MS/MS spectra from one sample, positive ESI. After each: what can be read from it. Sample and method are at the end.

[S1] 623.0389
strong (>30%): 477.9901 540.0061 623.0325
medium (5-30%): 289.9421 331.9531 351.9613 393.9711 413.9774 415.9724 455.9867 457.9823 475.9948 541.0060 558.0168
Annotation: Likely inorganic or metal-containing ion. This scan alone may not settle the call. (p = 0.74). Observed at 0.0 min.

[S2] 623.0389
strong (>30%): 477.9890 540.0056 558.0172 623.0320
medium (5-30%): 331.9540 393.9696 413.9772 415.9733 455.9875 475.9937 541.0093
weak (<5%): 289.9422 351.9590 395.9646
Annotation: Likely inorganic or metal-containing ion. This scan alone may not settle the call. (p = 0.76). Observed at 0.1 min.

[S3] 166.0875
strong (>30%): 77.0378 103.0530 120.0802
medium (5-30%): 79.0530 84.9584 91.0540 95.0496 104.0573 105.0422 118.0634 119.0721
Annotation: Tentatively Phenylalanine, NC(Cc1ccccc1)C(=O)O (C9H11NO2, [M+H]+). (p = 0.66). Observed at 0.6 min.
Assigned peaks: 77.0378 = C6H5+ (loss of C3H7NO2); 79.0530 = C6H7+ (loss of C3H5NO2); 91.0540 = C7H7+ (loss of C2H5NO2); 95.0496 = C6H7O+ (loss of C3H5NO); 103.0530 = C8H7+ (loss of CH5NO2); 118.0634 = C8H8N+ (loss of CH4O2); 120.0802 = C8H10N+ (loss of CH2O2)
Structure candidates for C9H11NO2 [M+H]+, most likely first: Phenylalanine, NC(Cc1ccccc1)C(=O)O 0.66; something else 0.34

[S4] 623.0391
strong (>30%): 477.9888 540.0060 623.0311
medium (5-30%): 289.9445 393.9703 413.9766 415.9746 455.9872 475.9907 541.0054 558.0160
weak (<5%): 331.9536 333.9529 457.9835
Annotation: Likely inorganic or metal-containing ion. This scan alone may not settle the call. (p = 0.74). Observed at 0.6 min.

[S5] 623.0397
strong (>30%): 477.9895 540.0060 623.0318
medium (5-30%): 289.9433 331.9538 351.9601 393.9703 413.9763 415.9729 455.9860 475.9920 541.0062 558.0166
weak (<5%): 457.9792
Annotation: Likely inorganic or metal-containing ion. This scan alone may not settle the call. (p = 0.74). Observed at 0.6 min.

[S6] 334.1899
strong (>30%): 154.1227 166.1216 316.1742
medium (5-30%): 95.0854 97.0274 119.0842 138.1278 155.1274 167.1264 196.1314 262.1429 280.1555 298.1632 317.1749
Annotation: Likely formula C15H27NO7 ([M+H]+, ion C15H28NO7+). This scan alone may not settle the call. (p = 0.88). Observed at 1.1 min.
Assigned peaks: 95.0854 = C7H11+; 97.0274 = C5H5O2+; 119.0842 = C9H11+; 138.1278 = C9H16N+ (loss of C6H12O7); 154.1227 = C9H16NO+ (loss of C6H12O6); 166.1216 = C10H16NO+ (loss of C5H12O6); 196.1314 = C11H18NO2+ (loss of C4H10O5); 262.1429 = C15H20NO3+ (loss of H8O4); 280.1555 = C15H22NO4+ (loss of 3 H2O); 298.1632 = C15H24NO5+ (loss of 2 H2O); 316.1742 = C15H26NO6+ (loss of H2O)

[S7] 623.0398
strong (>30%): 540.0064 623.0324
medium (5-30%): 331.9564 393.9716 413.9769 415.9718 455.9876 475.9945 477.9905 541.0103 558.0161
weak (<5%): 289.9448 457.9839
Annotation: Likely inorganic or metal-containing ion. This scan alone may not settle the call. (p = 0.74). Observed at 1.2 min.

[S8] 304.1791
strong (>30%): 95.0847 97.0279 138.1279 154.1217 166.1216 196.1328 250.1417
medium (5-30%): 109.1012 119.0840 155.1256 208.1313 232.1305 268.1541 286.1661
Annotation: Likely formula C14H25NO6 ([M+H]+, ion C14H26NO6+). (p = 0.86). Observed at 1.5 min.
Assigned peaks: 95.0847 = C7H11+; 97.0279 = C5H5O2+; 109.1012 = C8H13+ (loss of C6H13NO6); 119.0840 = C9H11+ (loss of C5H15NO6); 138.1279 = C9H16N+ (loss of C5H10O6); 154.1217 = C9H16NO+ (loss of C5H10O5); 166.1216 = C10H16NO+ (loss of C4H10O5); 196.1328 = C11H18NO2+ (loss of C3H8O4); 208.1313 = C12H18NO2+ (loss of C2H8O4); 232.1305 = C14H18NO2+ (loss of H8O4); 250.1417 = C14H20NO3+ (loss of 3 H2O); 268.1541 = C14H22NO4+ (loss of 2 H2O); 286.1661 = C14H24NO5+ (loss of H2O)

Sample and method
Source: Homo sapiens
Acquired on: maXis
Preparation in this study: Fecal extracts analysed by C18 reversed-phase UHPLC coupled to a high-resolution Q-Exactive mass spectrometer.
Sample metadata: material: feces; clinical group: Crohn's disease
Study: IBD Severity Part 2 Human Samples
Repository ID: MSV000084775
